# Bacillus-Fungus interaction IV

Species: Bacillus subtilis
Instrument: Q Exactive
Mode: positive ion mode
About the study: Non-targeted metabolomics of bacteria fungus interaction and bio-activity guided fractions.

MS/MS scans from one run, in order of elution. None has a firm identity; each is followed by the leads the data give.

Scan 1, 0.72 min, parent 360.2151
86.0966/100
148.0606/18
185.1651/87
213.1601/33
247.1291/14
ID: [M+H]+ of C16H29N3O6; a weak lead is Ile-Val-Glu, CCC(C)C(N)C(=O)NC(C(=O)NC(CCC(=O)O)C(=O)O)C(C)C or something close to it.
Possible structures for C16H29N3O6 [M+H]+ (probability): 0.18 Leu-Val-Glu, CC(C)CC(N)C(=O)NC(C(=O)NC(CCC(=O)O)C(=O)O)C(C)C; 0.09 Ile-Val-Glu, CCC(C)C(N)C(=O)NC(C(=O)NC(CCC(=O)O)C(=O)O)C(C)C; 0.04 Val-Leu-Glu, CC(C)CC(NC(=O)C(N)C(C)C)C(=O)NC(CCC(=O)O)C(=O)O; 0.69 none of these
Peak formulas, by exact mass: 86.0966 C5H12N+; 148.0606 C5H10NO4+; 185.1651 C10H21N2O+; 213.1601 C11H21N2O2+; 247.1291 C10H19N2O5+

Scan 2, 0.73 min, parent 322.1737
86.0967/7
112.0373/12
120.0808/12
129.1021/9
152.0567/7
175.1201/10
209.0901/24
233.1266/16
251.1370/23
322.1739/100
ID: Best ion formula, uncertain: C14H25N3NaO4+.
Possible structures for C14H25N3O4 [M+Na]+ (probability): 0.08 Ala-Leu-Pro, CC(C)CC(NC(=O)C(C)N)C(=O)N1CCCC1C(=O)O; 0.07 Ile-Pro-Ala, CCC(C)C(N)C(=O)N1CCCC1C(=O)NC(C)C(=O)O; 0.05 CC(C)C1C(=O)NC(CCCCN)C(=O)OCC(=O)N1C (in silico); 0.05 Leu-Ala-Pro, CC(C)CC(N)C(=O)NC(C)C(=O)N1CCCC1C(=O)O; 0.75 none of these
Peak formulas, by exact mass: 86.0967 C5H12N+; 112.0373 C3H7NNaO2+; 120.0808 C8H10N+; 129.1021 C6H13N2O+; 175.1201 C9H16N2Na+; 209.0901 C8H14N2NaO3+; 233.1266 C11H18N2NaO2+; 251.1370 C11H20N2NaO3+; 322.1739 C14H25N3NaO4+ (precursor)

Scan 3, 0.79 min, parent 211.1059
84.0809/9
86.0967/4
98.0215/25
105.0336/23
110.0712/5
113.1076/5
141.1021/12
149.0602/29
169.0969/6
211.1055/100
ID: Best ion formula, uncertain: C8H16N2NaO3+.
Peak formulas, by exact mass: 84.0809 C5H10N+; 86.0967 C5H12N+; 98.0215 C2H5NNaO2+; 105.0336 C7H5O+; 113.1076 C6H13N2+; 141.1021 C7H13N2O+; 169.0969 C8H13N2O2+; 211.1055 C8H16N2NaO3+ (precursor)

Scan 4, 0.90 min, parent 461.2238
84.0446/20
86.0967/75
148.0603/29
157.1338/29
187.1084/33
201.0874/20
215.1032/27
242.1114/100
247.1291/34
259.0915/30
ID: Best ion formula, uncertain: C19H33N4O9+.
Peak formulas, by exact mass: 84.0446 C4H6NO+; 86.0967 C5H12N+; 148.0603 C5H10NO4+; 157.1338 C8H17N2O+; 187.1084 C8H15N2O3+; 201.0874 C8H13N2O4+; 215.1032 C9H15N2O4+; 247.1291 C10H19N2O5+; 259.0915 C10H15N2O6+

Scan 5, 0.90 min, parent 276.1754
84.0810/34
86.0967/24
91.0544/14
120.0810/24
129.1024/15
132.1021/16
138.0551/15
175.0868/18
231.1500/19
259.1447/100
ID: Fragments with one fitting formula: 132.1021 C6H14NO2+, 129.1024 C6H13N2O+, 120.0810 C8H10N+, 91.0544 C7H7+, 86.0967 C5H12N+, 84.0810 C5H10N+. Often a marker: 120.0810 (phenylalanine immonium), 86.0967 (leucine or isoleucine immonium), 84.0810 (lysine or pipecolate immonium); isomers are possible. No formula scored well. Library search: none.

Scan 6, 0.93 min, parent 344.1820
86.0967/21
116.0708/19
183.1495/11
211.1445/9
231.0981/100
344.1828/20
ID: [M+H]+ of C15H25N3O6; a weak lead is Ile-Pro-Asp, CCC(C)C(N)C(=O)N1CCCC1C(=O)NC(CC(=O)O)C(=O)O or something close to it.
Possible structures for C15H25N3O6 [M+H]+ (probability): 0.16 Ile-Pro-Asp, CCC(C)C(N)C(=O)N1CCCC1C(=O)NC(CC(=O)O)C(=O)O; 0.14 Leu-Pro-Asp, CC(C)CC(N)C(=O)N1CCCC1C(=O)NC(CC(=O)O)C(=O)O; 0.70 none of these
Peak formulas, by exact mass: 86.0967 C5H12N+; 116.0708 C5H10NO2+; 183.1495 C10H19N2O+; 211.1445 C11H19N2O2+; 231.0981 C9H15N2O5+; 344.1828 C15H26N3O6+ (precursor)

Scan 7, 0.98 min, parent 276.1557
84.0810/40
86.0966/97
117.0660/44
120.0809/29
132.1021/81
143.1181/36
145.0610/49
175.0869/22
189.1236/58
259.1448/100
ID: C11H22N3O5+; most likely C11H21N3O5 as [M+H]+. No structure assigned. Likely class: Carboxylic acids and derivatives.
Possible structures for C11H21N3O5 [M+H]+ (probability): 0.28 Ser-Gly-Leu, CC(C)CC(NC(=O)CNC(=O)C(N)CO)C(=O)O; 0.09 Ser-Gly-Ile, CCC(C)C(NC(=O)CNC(=O)C(N)CO)C(=O)O; 0.63 none of these
Peak formulas, by exact mass: 84.0810 C5H10N+; 86.0966 C5H12N+; 117.0660 C4H9N2O2+; 120.0809 C8H10N+; 132.1021 C6H14NO2+; 143.1181 C7H15N2O+; 145.0610 C5H9N2O3+; 175.0869 C10H11N2O+; 189.1236 C8H17N2O3+

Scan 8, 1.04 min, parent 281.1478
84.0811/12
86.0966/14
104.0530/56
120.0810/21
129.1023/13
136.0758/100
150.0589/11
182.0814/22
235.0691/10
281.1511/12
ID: Fragments with one fitting formula: 136.0758 C8H10NO+, 86.0966 C5H12N+, 84.0811 C5H10N+. Often a marker: 136.0758 (tyrosine immonium); isomers are possible. No formula scored well. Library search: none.

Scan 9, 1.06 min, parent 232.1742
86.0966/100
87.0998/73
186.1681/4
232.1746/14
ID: [M+H]+ of C11H22N2O3; a weak lead is H-Ile-Val-OH, CCC(C)C(N)C(=O)NC(C(=O)O)C(C)C or something close to it. The selected precursor is its M+1 isotope peak.

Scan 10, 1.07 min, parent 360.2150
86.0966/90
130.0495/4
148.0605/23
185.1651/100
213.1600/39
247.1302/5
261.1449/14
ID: [M+H]+ of C16H29N3O6; a weak lead is Ile-Val-Glu, CCC(C)C(N)C(=O)NC(C(=O)NC(CCC(=O)O)C(=O)O)C(C)C or something close to it.
Possible structures for C16H29N3O6 [M+H]+ (probability): 0.18 Leu-Val-Glu, CC(C)CC(N)C(=O)NC(C(=O)NC(CCC(=O)O)C(=O)O)C(C)C; 0.09 Ile-Val-Glu, CCC(C)C(N)C(=O)NC(C(=O)NC(CCC(=O)O)C(=O)O)C(C)C; 0.04 Val-Leu-Glu, CC(C)CC(NC(=O)C(N)C(C)C)C(=O)NC(CCC(=O)O)C(=O)O; 0.69 none of these
Peak formulas, by exact mass: 86.0966 C5H12N+; 130.0495 C5H8NO3+; 148.0605 C5H10NO4+; 185.1651 C10H21N2O+; 213.1600 C11H21N2O2+; 247.1302 C10H19N2O5+; 261.1449 C11H21N2O5+

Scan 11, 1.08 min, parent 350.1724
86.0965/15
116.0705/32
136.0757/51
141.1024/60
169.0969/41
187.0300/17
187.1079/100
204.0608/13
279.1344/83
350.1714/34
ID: [M+H]+ of C17H23N3O5; a weak lead is Ala-Pro-Tyr, CC(N)C(=O)N1CCCC1C(=O)NC(Cc1ccc(O)cc1)C(=O)O or something close to it.
Possible structures for C17H23N3O5 [M+H]+ (probability): 0.53 Ala-Pro-Tyr, CC(N)C(=O)N1CCCC1C(=O)NC(Cc1ccc(O)cc1)C(=O)O; 0.47 none of these
Peak formulas, by exact mass: 86.0965 C5H12N+; 116.0705 C5H10NO2+; 136.0757 C8H10NO+; 141.1024 C7H13N2O+; 169.0969 C8H13N2O2+; 187.1079 C8H15N2O3+; 204.0608 C6H10N3O5+; 279.1344 C14H19N2O4+; 350.1714 C17H24N3O5+ (precursor)

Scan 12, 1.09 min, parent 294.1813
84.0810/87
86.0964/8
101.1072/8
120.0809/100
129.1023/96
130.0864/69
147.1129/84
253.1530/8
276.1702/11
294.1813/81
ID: Likely phenylalanyllysine, NCCCCC(NC(=O)C(N)Cc1ccccc1)C(=O)O or a close isomer (C15H23N3O3, [M+H]+). Likely class: Carboxylic acids and derivatives.
Possible structures for C15H23N3O3 [M+H]+ (probability): 0.73 phenylalanyllysine, NCCCCC(NC(=O)C(N)Cc1ccccc1)C(=O)O; 0.27 none of these
Peak formulas, by exact mass: 84.0810 C5H10N+; 86.0964 C5H12N+; 101.1072 C5H13N2+; 120.0809 C8H10N+; 129.1023 C6H13N2O+; 130.0864 C6H12NO2+; 147.1129 C6H15N2O2+; 276.1702 C15H22N3O2+; 294.1813 C15H24N3O3+ (precursor)

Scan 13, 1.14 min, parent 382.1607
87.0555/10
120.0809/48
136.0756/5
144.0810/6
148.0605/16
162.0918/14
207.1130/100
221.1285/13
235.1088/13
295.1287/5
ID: Likely Ser-Phe-Glu, NC(CO)C(=O)NC(Cc1ccccc1)C(=O)NC(CCC(=O)O)C(=O)O or a close isomer (C17H23N3O7, [M+H]+).
Possible structures for C17H23N3O7 [M+H]+ (probability): 0.71 Ser-Phe-Glu, NC(CO)C(=O)NC(Cc1ccccc1)C(=O)NC(CCC(=O)O)C(=O)O; 0.29 none of these
Peak formulas, by exact mass: 87.0555 C3H7N2O+; 120.0809 C8H10N+; 136.0756 C8H10NO+; 144.0810 C10H10N+; 148.0605 C5H10NO4+; 162.0918 C10H12NO+; 207.1130 C11H15N2O2+; 221.1285 C12H17N2O2+; 235.1088 C12H15N2O3+; 295.1287 C14H19N2O5+

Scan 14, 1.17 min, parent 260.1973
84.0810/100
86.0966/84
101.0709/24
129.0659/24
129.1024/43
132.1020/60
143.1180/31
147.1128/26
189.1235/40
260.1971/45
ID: Likely H-Lys-Leu-OH, CC(C)CC(NC(=O)C(N)CCCCN)C(=O)O or a close isomer (C12H25N3O3, [M+H]+). Likely class: Carboxylic acids and derivatives.
Possible structures for C12H25N3O3 [M+H]+ (probability): 0.15 H-Lys-Leu-OH, CC(C)CC(NC(=O)C(N)CCCCN)C(=O)O; 0.05 Lysyl-Isoleucine, CCC(C)C(NC(=O)C(N)CCCCN)C(=O)O; 0.80 none of these
Peak formulas, by exact mass: 84.0810 C5H10N+; 86.0966 C5H12N+; 101.0709 C4H9N2O+; 129.0659 C5H9N2O2+; 129.1024 C6H13N2O+; 132.1020 C6H14NO2+; 143.1180 C7H15N2O+; 147.1128 C6H15N2O2+; 189.1235 C8H17N2O3+; 260.1971 C12H26N3O3+ (precursor)

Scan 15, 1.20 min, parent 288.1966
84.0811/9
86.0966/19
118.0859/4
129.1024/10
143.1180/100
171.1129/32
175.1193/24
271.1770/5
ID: Fragments with one fitting formula: 86.0966 C5H12N+, 84.0811 C5H10N+. Often a marker: 86.0966 (leucine or isoleucine immonium); isomers are possible. No formula scored well. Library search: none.

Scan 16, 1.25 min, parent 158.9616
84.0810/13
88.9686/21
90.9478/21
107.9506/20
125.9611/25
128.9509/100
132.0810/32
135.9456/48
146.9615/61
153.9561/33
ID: Reads as inorganic or metal-containing ion.

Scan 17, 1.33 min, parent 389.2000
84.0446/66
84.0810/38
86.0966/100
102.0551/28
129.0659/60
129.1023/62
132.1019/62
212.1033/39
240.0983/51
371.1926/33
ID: Fragments with one fitting formula: 129.0659 C5H9N2O2+, 102.0551 C4H8NO2+, 86.0966 C5H12N+, 84.0810 C5H10N+, 84.0446 C4H6NO+. Often a marker: 86.0966 (leucine or isoleucine immonium), 84.0810 (lysine or pipecolate immonium), 84.0446 (glutamate or glutamine fragment); isomers are possible. No formula scored well. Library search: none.

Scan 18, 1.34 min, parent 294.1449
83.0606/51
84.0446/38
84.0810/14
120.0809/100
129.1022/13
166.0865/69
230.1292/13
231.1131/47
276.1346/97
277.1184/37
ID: [M+H]+ of C14H19N3O4; a weak lead is Gln-Phe, NC(=O)CCC(N)C(=O)NC(Cc1ccccc1)C(=O)O or something close to it.
Possible structures for C14H19N3O4 [M+H]+ (probability): 0.69 Gln-Phe, NC(=O)CCC(N)C(=O)NC(Cc1ccccc1)C(=O)O; 0.31 none of these
Peak formulas, by exact mass: 83.0606 C4H7N2+; 84.0446 C4H6NO+; 84.0810 C5H10N+; 120.0809 C8H10N+; 129.1022 C6H13N2O+; 166.0865 C9H12NO2+; 230.1292 C13H16N3O+; 231.1131 C13H15N2O2+; 276.1346 C14H18N3O3+; 277.1184 C14H17N2O4+

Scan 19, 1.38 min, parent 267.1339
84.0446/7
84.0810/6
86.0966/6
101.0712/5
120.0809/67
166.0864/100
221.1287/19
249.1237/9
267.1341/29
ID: Likely H-Thr-Phe-OH, CC(O)C(N)C(=O)NC(Cc1ccccc1)C(=O)O or a close isomer (C13H18N2O4, [M+H]+).
Possible structures for C13H18N2O4 [M+H]+ (probability): 0.85 H-Thr-Phe-OH, CC(O)C(N)C(=O)NC(Cc1ccccc1)C(=O)O; 0.15 none of these
Peak formulas, by exact mass: 84.0446 C4H6NO+; 84.0810 C5H10N+; 86.0966 C5H12N+; 101.0712 C4H9N2O+; 120.0809 C8H10N+; 166.0864 C9H12NO2+; 221.1287 C12H17N2O2+; 249.1237 C13H17N2O3+; 267.1341 C13H19N2O4+ (precursor)

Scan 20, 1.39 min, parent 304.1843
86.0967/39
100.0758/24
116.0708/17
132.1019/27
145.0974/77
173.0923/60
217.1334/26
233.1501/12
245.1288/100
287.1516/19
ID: Fragments with one fitting formula: 100.0758 C5H10NO+, 86.0967 C5H12N+. Often a marker: 86.0967 (leucine or isoleucine immonium); isomers are possible. No formula scored well. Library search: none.

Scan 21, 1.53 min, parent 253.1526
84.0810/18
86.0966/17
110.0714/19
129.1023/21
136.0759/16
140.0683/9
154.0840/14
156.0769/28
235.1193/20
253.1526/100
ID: C11H22N2NaO3+; most likely C11H22N2O3 as [M+Na]+. No structure assigned.
Peak formulas, by exact mass: 84.0810 C5H10N+; 86.0966 C5H12N+; 129.1023 C6H13N2O+; 136.0759 C8H10NO+; 140.0683 C5H11NNaO2+; 154.0840 C6H13NNaO2+; 253.1526 C11H22N2NaO3+ (precursor)

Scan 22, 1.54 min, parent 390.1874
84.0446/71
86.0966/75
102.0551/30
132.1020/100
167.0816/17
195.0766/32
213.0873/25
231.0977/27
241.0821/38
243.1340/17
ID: [M+H]+ of C16H27N3O8; a weak lead is Glu-Glu-Leu, CC(C)CC(NC(=O)C(CCC(=O)O)NC(=O)C(N)CCC(=O)O)C(=O)O or something close to it. Likely class: Polypeptides.
Possible structures for C16H27N3O8 [M+H]+ (probability): 0.34 Glu-Glu-Leu, CC(C)CC(NC(=O)C(CCC(=O)O)NC(=O)C(N)CCC(=O)O)C(=O)O; 0.10 Glu-Glu-Ile, CCC(C)C(NC(=O)C(CCC(=O)O)NC(=O)C(N)CCC(=O)O)C(=O)O; 0.56 none of these
Peak formulas, by exact mass: 84.0446 C4H6NO+; 86.0966 C5H12N+; 102.0551 C4H8NO2+; 132.1020 C6H14NO2+; 167.0816 C8H11N2O2+; 195.0766 C9H11N2O3+; 213.0873 C9H13N2O4+; 231.0977 C9H15N2O5+; 241.0821 C10H13N2O5+; 243.1340 C11H19N2O4+

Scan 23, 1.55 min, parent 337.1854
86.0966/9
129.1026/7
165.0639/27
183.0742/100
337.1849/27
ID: Fragments with one fitting formula: 129.1026 C6H13N2O+, 86.0966 C5H12N+. Candidate ion formulas, none certain: C14H26N4NaO4+ (86% of fragment height). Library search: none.

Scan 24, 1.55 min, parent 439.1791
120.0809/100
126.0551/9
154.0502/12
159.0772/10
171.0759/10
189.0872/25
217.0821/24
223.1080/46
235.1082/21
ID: Fragments with one fitting formula: 171.0759 C7H11N2O3+, 154.0502 C7H8NO3+, 120.0809 C8H10N+. Often a marker: 120.0809 (phenylalanine immonium); isomers are possible. No formula scored well. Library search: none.

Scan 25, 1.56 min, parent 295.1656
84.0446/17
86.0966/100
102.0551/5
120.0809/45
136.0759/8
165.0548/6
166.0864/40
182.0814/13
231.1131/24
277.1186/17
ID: [M+H]+ of C15H22N2O4; a weak lead is H-Leu-Tyr-OH, CC(C)CC(N)C(=O)NC(Cc1ccc(O)cc1)C(=O)O or something close to it.
Possible structures for C15H22N2O4 [M+H]+ (probability): 0.55 H-Leu-Tyr-OH, CC(C)CC(N)C(=O)NC(Cc1ccc(O)cc1)C(=O)O; 0.11 Ile-Tyr, CCC(C)C(N)C(=O)NC(Cc1ccc(O)cc1)C(=O)O; 0.34 none of these
Peak formulas, by exact mass: 84.0446 C4H6NO+; 86.0966 C5H12N+; 102.0551 C4H8NO2+; 120.0809 C8H10N+; 136.0759 C8H10NO+; 165.0548 C9H9O3+; 166.0864 C9H12NO2+; 182.0814 C9H12NO3+; 231.1131 C13H15N2O2+

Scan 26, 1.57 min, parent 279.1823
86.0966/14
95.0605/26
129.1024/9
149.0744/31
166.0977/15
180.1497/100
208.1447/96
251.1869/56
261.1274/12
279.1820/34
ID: Best ion formula, uncertain: C14H23N4O2+. This ion alone may not settle the call.
Peak formulas, by exact mass: 86.0966 C5H12N+; 95.0605 C5H7N2+; 129.1024 C6H13N2O+; 166.0977 C8H12N3O+; 180.1497 C10H18N3+; 208.1447 C11H18N3O+; 251.1869 C13H23N4O+; 279.1820 C14H23N4O2+ (precursor)

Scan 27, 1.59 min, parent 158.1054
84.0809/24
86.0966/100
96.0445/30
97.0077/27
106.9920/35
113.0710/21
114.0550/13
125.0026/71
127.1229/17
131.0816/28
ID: Fragments with one fitting formula: 131.0816 C5H11N2O2+, 114.0550 C5H8NO2+, 113.0710 C5H9N2O+, 86.0966 C5H12N+, 84.0809 C5H10N+. Often a marker: 86.0966 (leucine or isoleucine immonium), 84.0809 (lysine or pipecolate immonium); isomers are possible. No formula scored well. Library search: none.

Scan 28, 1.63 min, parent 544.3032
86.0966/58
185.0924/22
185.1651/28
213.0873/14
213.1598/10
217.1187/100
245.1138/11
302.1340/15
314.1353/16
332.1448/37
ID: Fragments with one fitting formula: 86.0966 C5H12N+. Often a marker: 86.0966 (leucine or isoleucine immonium); isomers are possible. Candidate ion formulas, none certain: C29H42N3O7+ (100% of fragment height). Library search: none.

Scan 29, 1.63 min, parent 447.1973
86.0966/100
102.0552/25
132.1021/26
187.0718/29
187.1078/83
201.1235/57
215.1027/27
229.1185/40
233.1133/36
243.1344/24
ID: Candidate ion formulas, none certain: C19H31N2O10+ (100% of fragment height). Assuming C19H31N2O10+: fragment formulas: 243.1344 C11H19N2O4+, 233.1133 C9H17N2O5+, 229.1185 C10H17N2O4+, 215.1027 C9H15N2O4+, 201.1235 C9H17N2O3+, 187.1078 C8H15N2O3+, 187.0718 C7H11N2O4+, 132.1021 C6H14NO2+, 102.0552 C4H8NO2+, 86.0966 C5H12N+. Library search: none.

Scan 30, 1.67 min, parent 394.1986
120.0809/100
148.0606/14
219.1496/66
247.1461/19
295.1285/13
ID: Likely Val-Phe-Glu, CC(C)C(N)C(=O)NC(Cc1ccccc1)C(=O)NC(CCC(=O)O)C(=O)O or a close isomer (C19H27N3O6, [M+H]+).
Possible structures for C19H27N3O6 [M+H]+ (probability): 0.70 Val-Phe-Glu, CC(C)C(N)C(=O)NC(Cc1ccccc1)C(=O)NC(CCC(=O)O)C(=O)O; 0.04 Phe-Val-Glu, CC(C)C(NC(=O)C(N)Cc1ccccc1)C(=O)NC(CCC(=O)O)C(=O)O; 0.26 none of these
Peak formulas, by exact mass: 120.0809 C8H10N+; 148.0606 C5H10NO4+; 219.1496 C13H19N2O+; 295.1285 C14H19N2O5+
